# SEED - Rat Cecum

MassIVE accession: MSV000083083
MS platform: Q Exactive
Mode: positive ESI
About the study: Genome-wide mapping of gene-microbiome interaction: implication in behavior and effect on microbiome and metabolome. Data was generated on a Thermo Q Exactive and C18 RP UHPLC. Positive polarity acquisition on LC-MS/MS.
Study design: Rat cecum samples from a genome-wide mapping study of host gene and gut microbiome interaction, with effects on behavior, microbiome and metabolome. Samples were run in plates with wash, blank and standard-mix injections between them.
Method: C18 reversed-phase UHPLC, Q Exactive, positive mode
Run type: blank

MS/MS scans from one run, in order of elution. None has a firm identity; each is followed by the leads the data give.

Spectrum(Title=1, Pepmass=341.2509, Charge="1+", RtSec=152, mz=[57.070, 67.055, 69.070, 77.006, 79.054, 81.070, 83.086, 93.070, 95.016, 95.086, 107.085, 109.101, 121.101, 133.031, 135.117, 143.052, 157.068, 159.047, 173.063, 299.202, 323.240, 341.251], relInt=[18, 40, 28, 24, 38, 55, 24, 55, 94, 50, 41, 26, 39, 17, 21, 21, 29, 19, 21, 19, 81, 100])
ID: Ion formula probably C20H37O2S+. A better scan would help confirm this.
Peak assignments: 341.251: C20H37O2S+ (precursor); 323.240: C20H35OS+; 173.063: C8H13O2S+; 159.047: C7H11O2S+; 157.068: C8H13OS+; 143.052: C7H11OS+; 135.117: C10H15+; 133.031: C5H9O2S+; 121.101: C9H13+; 109.101: C8H13+; 107.085: C8H11+; 95.086: C7H11+; 95.016: C2H7O2S+; 93.070: C7H9+; 83.086: C6H11+; 81.070: C6H9+; 79.054: C6H7+; 77.006: C2H5OS+; 69.070: C5H9+; 67.055: C5H7+; 57.070: C4H9+

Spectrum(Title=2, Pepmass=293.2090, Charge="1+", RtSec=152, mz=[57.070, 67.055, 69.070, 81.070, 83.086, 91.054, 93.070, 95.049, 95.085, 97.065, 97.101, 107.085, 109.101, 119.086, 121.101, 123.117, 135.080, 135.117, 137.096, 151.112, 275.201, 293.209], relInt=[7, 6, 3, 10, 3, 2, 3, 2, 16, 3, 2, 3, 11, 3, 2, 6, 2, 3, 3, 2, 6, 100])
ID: Tentative formulas, best first: C16H30NaO3+ 0.20. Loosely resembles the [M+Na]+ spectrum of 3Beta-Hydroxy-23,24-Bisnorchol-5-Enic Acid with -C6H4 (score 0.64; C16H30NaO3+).

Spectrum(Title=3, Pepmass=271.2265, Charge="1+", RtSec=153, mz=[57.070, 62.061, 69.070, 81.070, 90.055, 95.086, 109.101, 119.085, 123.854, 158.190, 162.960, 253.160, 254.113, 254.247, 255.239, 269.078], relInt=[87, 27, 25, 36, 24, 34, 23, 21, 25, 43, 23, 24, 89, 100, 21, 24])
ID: Ion formula probably C16H31O3+. This ion alone may not settle the call.

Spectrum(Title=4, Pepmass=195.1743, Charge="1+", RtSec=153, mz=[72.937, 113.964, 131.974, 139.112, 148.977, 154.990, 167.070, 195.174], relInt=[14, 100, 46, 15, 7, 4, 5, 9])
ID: Ion formula C13H23O+; adduct and structure open. A better scan would help confirm this. Some main peaks are unassigned, so the spectrum may be mixed.

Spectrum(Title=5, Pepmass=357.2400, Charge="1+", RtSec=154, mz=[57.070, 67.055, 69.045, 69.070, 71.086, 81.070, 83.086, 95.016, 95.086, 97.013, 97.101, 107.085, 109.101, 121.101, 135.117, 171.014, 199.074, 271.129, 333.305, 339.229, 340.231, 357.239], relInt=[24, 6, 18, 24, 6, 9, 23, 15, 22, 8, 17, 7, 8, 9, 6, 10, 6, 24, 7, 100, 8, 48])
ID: Mass differences fit H2O to 339.229. Tentative formulas, best first: C21H34NaO3+ 0.18.

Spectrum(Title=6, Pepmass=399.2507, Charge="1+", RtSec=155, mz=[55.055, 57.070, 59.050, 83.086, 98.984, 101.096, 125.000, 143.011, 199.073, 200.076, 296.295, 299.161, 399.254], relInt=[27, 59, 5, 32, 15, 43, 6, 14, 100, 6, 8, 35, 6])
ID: [M+H]+ of C18H39O7P; best candidate, uncertain: Tri(butoxyethyl)phosphate, CCCCOCCOP(=O)(OCCOCCCC)OCCOCCCC.
Chance of each structure for C18H39O7P [M+H]+: Tri(butoxyethyl)phosphate, CCCCOCCOP(=O)(OCCOCCCC)OCCOCCCC 60%; something else 40%
Peak assignments: 399.254: C18H40O7P+ (precursor); 299.161: C12H28O6P+; 199.073: C6H16O5P+; 143.011: C2H8O5P+; 125.000: C2H6O4P+; 101.096: C6H13O+; 98.984: H4O4P+; 83.086: C6H11+; 59.050: C3H7O+; 57.070: C4H9+; 55.055: C4H7+

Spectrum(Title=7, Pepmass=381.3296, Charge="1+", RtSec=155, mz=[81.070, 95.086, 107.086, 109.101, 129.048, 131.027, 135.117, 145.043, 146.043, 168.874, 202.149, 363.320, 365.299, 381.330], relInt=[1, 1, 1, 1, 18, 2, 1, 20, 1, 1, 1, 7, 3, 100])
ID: Mass differences fit H2O to 363.320.

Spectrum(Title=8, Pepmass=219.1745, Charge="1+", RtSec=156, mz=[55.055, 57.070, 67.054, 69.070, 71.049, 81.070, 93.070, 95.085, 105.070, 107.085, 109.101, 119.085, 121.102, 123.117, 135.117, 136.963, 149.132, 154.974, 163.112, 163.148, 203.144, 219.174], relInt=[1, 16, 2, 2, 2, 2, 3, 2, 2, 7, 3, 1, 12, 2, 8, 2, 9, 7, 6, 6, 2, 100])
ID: C15H23O+; most likely C15H22O as [M+H]+. No structure assigned.
Chance of each structure for C15H22O [M+H]+: 3,5-Di-tert-butylbenzaldehyde, CC(C)(C)c1cc(C=O)cc(C(C)(C)C)c1 16%; something else 84%
Peak assignments: 219.174: C15H23O+ (precursor); 163.148: C12H19+; 163.112: C11H15O+; 149.132: C11H17+; 135.117: C10H15+; 123.117: C9H15+; 121.102: C9H13+; 119.085: C9H11+; 109.101: C8H13+; 107.085: C8H11+; 105.070: C8H9+; 95.085: C7H11+; 93.070: C7H9+; 81.070: C6H9+; 71.049: C4H7O+; 69.070: C5H9+; 67.054: C5H7+; 57.070: C4H9+; 55.055: C4H7+

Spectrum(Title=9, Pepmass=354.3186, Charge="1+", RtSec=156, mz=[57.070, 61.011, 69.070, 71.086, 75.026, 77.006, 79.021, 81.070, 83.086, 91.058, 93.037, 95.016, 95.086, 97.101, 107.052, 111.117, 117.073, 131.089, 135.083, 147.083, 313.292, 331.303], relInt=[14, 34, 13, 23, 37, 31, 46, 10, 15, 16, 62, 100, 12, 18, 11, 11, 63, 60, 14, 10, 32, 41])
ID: Unknown.

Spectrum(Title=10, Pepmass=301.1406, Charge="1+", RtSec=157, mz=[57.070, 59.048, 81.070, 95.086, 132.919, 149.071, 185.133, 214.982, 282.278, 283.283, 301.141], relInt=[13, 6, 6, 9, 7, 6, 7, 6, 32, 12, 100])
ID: Ion formula probably C16H22NaO4+.

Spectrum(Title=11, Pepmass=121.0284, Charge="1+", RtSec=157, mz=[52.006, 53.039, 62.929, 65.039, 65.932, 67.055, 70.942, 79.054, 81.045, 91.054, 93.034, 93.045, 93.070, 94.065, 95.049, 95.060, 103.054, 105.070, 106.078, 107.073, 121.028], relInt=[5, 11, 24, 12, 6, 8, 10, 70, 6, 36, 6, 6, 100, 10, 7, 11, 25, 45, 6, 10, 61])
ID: Ion formula C7H5O2+; adduct and structure open.

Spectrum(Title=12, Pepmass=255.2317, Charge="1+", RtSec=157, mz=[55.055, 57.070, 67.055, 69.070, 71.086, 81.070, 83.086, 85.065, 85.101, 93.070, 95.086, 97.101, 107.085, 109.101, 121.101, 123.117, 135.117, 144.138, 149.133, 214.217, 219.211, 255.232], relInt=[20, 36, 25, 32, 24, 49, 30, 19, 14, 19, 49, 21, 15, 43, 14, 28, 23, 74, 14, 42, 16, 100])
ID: Ion formula C16H31O2+; adduct and structure open.
Peak assignments: 255.232: C16H31O2+ (precursor); 219.211: C16H27+; 135.117: C10H15+; 123.117: C9H15+; 121.101: C9H13+; 109.101: C8H13+; 107.085: C8H11+; 97.101: C7H13+; 95.086: C7H11+; 93.070: C7H9+; 85.101: C6H13+; 85.065: C5H9O+; 83.086: C6H11+; 81.070: C6H9+; 71.086: C5H11+; 69.070: C5H9+; 67.055: C5H7+; 57.070: C4H9+; 55.055: C4H7+

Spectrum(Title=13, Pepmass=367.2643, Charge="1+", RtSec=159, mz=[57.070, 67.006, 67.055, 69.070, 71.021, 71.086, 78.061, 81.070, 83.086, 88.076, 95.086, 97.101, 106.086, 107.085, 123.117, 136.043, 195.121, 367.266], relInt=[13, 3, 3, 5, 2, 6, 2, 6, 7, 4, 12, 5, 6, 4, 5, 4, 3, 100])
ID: No confident match or formula.

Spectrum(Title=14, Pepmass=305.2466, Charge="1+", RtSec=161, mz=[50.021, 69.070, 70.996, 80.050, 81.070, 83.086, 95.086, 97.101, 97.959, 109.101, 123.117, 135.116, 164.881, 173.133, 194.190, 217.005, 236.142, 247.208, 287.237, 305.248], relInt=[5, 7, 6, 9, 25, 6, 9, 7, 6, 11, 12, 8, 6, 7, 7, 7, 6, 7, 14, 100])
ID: Mass differences fit H2O to 287.237. Tentative formulas, best first: C20H33O2+ 0.89. Assuming C20H33O2+: assigned ions: 287.237 C20H31O+, 173.133 C13H17+, 135.116 C10H15+, 123.117 C9H15+, 109.101 C8H13+, 97.101 C7H13+, 95.086 C7H11+, 83.086 C6H11+, 81.070 C6H9+, 69.070 C5H9+.

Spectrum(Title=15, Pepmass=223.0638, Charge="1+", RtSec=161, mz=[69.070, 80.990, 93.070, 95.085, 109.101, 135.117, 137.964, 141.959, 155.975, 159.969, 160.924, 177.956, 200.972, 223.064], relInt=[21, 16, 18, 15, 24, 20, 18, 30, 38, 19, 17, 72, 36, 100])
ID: Reads as inorganic or metal-containing ion. A better scan would help confirm this.

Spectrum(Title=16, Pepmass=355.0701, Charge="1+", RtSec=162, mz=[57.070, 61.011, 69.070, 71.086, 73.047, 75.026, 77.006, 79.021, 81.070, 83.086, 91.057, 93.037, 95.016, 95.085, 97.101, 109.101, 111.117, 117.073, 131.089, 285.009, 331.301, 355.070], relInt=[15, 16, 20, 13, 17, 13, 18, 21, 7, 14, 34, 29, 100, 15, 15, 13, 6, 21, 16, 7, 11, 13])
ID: Reads as metal adduct ion. A better scan would help confirm this.

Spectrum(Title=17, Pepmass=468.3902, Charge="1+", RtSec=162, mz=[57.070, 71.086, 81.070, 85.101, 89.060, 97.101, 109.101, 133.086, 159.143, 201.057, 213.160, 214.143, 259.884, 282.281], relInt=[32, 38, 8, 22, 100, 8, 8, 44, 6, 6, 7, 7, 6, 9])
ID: [M+NH4]+ of C24H50O7; a weak lead is Hexaethylene glycol monododecyl ether, CCCCCCCCCCCCOCCOCCOCCOCCOCCOCCO or something close to it.
Chance of each structure for C24H50O7 [M+NH4]+: Hexaethylene glycol monododecyl ether, CCCCCCCCCCCCOCCOCCOCCOCCOCCOCCO 53%; something else 47%
Peak assignments: 214.143: C11H20NO3+; 109.101: C8H13+; 97.101: C7H13+; 85.101: C6H13+; 81.070: C6H9+; 71.086: C5H11+; 57.070: C4H9+

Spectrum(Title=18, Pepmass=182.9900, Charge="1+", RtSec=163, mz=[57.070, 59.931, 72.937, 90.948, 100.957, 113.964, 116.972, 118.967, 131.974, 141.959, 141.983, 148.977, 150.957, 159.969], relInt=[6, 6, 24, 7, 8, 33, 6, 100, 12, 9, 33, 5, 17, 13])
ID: Reads as inorganic or metal-containing ion.

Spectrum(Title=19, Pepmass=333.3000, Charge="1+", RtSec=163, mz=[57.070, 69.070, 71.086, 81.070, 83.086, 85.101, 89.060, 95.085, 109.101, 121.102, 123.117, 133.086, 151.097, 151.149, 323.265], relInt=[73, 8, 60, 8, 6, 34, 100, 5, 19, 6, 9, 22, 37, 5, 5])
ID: [M+H]+ of C19H40O4; a weak lead is 2-[2-(2-tridecoxyethoxy)ethoxy]ethanol, CCCCCCCCCCCCCOCCOCCOCCO or something close to it. Likely class: Organooxygen compounds.
Chance of each structure for C19H40O4 [M+H]+: 2-[2-(2-tridecoxyethoxy)ethoxy]ethanol, CCCCCCCCCCCCCOCCOCCOCCO 63%; 2-[2-[2-(11-methyldodecoxy)ethoxy]ethoxy]ethanol, CC(C)CCCCCCCCCCOCCOCCOCCO 4%; something else 33%
Peak assignments: 151.149: C11H19+; 151.097: C6H15O4+; 123.117: C9H15+; 121.102: C9H13+; 109.101: C8H13+; 95.085: C7H11+; 85.101: C6H13+; 83.086: C6H11+; 81.070: C6H9+; 71.086: C5H11+; 69.070: C5H9+; 57.070: C4H9+

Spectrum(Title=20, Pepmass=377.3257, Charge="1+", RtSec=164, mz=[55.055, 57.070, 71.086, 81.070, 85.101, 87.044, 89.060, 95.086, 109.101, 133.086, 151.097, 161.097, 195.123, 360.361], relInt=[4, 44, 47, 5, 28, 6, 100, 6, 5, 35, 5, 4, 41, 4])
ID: [M+H]+ of C21H44O5; a weak lead is 2-[2-[2-(2-tridecoxyethoxy)ethoxy]ethoxy]ethanol, CCCCCCCCCCCCCOCCOCCOCCOCCO or something close to it. Likely class: Organooxygen compounds.
Chance of each structure for C21H44O5 [M+H]+: 2-[2-[2-(2-tridecoxyethoxy)ethoxy]ethoxy]ethanol, CCCCCCCCCCCCCOCCOCCOCCOCCO 58%; something else 42%
Peak assignments: 195.123: C8H19O5+; 151.097: C6H15O4+; 109.101: C8H13+; 95.086: C7H11+; 87.044: C4H7O2+; 85.101: C6H13+; 81.070: C6H9+; 71.086: C5H11+; 57.070: C4H9+; 55.055: C4H7+

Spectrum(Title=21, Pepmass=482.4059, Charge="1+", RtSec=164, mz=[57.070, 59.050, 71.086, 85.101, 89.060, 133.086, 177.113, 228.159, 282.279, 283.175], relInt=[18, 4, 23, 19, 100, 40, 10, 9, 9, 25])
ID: C25H56NO7+; most likely C25H52O7 as [M+NH4]+. No structure assigned. Likely class: Organooxygen compounds.
Chance of each structure for C25H52O7 [M+NH4]+: CCCCCCCCCCCCCOCCOCCOCCOCCOCCOCCO 28%; CCCCCCCCCCCC(C)OCCOCCOCCOCCOCCOCCO (in silico) 6%; something else 66%
Peak assignments: 283.175: C12H27O7+; 228.159: C12H22NO3+; 85.101: C6H13+; 71.086: C5H11+; 59.050: C3H7O+; 57.070: C4H9+

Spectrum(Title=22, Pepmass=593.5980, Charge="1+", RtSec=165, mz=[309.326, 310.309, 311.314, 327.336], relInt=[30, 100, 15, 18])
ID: [M+H]+ of C38H76N2O2; a weak lead is CCCCCCCCCCCCCCCCCC(=O)NCCNC(=O)CCCCCCCCCCCCCCCCC or something close to it. Likely class: Fatty Acyls.
Chance of each structure for C38H76N2O2 [M+H]+: CCCCCCCCCCCCCCCCCC(=O)NCCNC(=O)CCCCCCCCCCCCCCCCC 49%; something else 51%
Peak assignments: 327.336: C20H43N2O+; 310.309: C20H40NO+; 309.326: C20H41N2+
